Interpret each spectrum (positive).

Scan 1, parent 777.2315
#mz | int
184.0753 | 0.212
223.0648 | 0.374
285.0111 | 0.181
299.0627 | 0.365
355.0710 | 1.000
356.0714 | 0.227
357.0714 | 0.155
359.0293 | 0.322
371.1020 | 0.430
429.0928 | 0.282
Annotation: Likely siloxane background ion. RT = 630 s

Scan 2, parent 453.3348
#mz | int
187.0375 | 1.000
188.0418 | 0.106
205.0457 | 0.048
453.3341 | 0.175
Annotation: Ion formula probably C28H46NaO3+. RT = 633 s.
Peaks: 453.3341 = precursor | 187.0375 = C9H8NaO3+
Structure candidates for C28H46O3 [M+Na]+, most likely first: 11% Cc1c(O)cc2c(c1C=O)OC(C)(CCCC(C)CCCC(C)CCCC(C)C)CC2 | 10% Cc1cc(O)c(C=O)c2c1OC(C)(CCCC(C)CCCC(C)CCCC(C)C)CC2 | 6% CC(=O)c1c(O)ccc2c1OC(C)(CCCC(C)CCCC(C)CCCC(C)C)CC2 | 4% CC(=O)c1cc2c(cc1O)OC(C)(CCCC(C)CCCC(C)CCCC(C)C)CC2 | 69% not listed

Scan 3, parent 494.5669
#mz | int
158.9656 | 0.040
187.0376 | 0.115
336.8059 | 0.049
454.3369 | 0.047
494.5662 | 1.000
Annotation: Ion formula probably C34H72N+. RT = 637 s

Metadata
MS platform: maXis
Run type: blank
Method: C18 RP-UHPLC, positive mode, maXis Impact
Title: GFOP - Food - Plate20 fruit/veg
